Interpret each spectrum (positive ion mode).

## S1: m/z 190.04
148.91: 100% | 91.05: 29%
Reads as inorganic or metal-containing ion. This scan alone may not settle the call. Confidence 0.78. Eluted at 16.2 min.

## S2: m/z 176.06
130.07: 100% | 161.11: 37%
Reads as inorganic or metal-containing ion. This scan alone may not settle the call. Confidence 0.78. Eluted at 16.2 min.

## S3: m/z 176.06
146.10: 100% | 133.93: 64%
Reads as inorganic or metal-containing ion. This scan alone may not settle the call. Confidence 0.78. Eluted at 16.1 min.

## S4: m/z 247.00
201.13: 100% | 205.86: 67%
Reads as inorganic or metal-containing ion. This scan alone may not settle the call. Confidence 0.78. Eluted at 16.5 min.

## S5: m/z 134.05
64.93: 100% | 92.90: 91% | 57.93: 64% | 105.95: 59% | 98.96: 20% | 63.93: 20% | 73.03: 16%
Reads as inorganic or metal-containing ion. This scan alone may not settle the call. Confidence 0.76. Eluted at 16.8 min.

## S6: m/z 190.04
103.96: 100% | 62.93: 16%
Reads as inorganic or metal-containing ion. This scan alone may not settle the call. Confidence 0.78. Eluted at 16.6 min.

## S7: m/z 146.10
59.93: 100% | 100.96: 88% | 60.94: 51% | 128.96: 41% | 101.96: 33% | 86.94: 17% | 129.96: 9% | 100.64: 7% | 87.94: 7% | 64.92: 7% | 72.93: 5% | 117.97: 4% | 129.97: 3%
Reads as inorganic or metal-containing ion. This scan alone may not settle the call. Confidence 0.76. Eluted at 16.3 min.

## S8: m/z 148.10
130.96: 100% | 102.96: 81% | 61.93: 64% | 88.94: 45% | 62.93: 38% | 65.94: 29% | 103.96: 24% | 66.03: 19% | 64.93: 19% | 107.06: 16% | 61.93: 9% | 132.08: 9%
Reads as inorganic or metal-containing ion. This scan alone may not settle the call. Confidence 0.76. Eluted at 16.1 min.

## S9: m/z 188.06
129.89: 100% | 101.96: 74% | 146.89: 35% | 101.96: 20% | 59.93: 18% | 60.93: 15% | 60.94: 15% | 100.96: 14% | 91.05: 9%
Reads as inorganic or metal-containing ion. This scan alone may not settle the call. Confidence 0.78. Eluted at 16.4 min.

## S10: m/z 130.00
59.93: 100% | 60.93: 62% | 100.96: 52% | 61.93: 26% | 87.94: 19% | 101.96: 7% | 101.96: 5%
Reads as inorganic or metal-containing ion. This scan alone may not settle the call. Confidence 0.78. Eluted at 16.6 min.

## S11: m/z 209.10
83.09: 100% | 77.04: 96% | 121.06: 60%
Reads as inorganic or metal-containing ion. This scan alone may not settle the call. Confidence 0.78. Eluted at 16.4 min.

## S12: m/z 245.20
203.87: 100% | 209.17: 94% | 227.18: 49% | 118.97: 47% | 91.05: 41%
Reads as inorganic or metal-containing ion. This scan alone may not settle the call. Confidence 0.78. Eluted at 16.6 min.

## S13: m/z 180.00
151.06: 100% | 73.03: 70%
Reads as inorganic or metal-containing ion. This scan alone may not settle the call. Confidence 0.78. Eluted at 16.3 min.

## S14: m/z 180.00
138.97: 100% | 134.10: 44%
Reads as inorganic or metal-containing ion. This scan alone may not settle the call. Confidence 0.78. Eluted at 16.7 min.

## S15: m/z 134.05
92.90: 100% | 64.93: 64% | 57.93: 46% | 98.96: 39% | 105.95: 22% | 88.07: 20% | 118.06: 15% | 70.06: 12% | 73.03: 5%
Reads as inorganic or metal-containing ion. This scan alone may not settle the call. Confidence 0.75. Eluted at 16.2 min.

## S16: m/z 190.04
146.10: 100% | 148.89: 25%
Reads as inorganic or metal-containing ion. This scan alone may not settle the call. Confidence 0.78. Eluted at 16.2 min.

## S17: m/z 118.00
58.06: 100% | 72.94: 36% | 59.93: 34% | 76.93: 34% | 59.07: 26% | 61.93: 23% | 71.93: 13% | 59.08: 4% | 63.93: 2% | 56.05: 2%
Reads as inorganic or metal-containing ion. This scan alone may not settle the call. Confidence 0.78. Eluted at 16.5 min.

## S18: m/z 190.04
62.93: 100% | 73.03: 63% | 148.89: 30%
Reads as inorganic or metal-containing ion. This scan alone may not settle the call. Confidence 0.78. Eluted at 16.1 min.

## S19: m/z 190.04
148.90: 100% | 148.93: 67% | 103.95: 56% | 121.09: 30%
Reads as inorganic or metal-containing ion. This scan alone may not settle the call. Confidence 0.78. Eluted at 16.3 min.

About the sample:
Acquired on: ABI Sciex 5600 TripleTOF
Run type: standard
This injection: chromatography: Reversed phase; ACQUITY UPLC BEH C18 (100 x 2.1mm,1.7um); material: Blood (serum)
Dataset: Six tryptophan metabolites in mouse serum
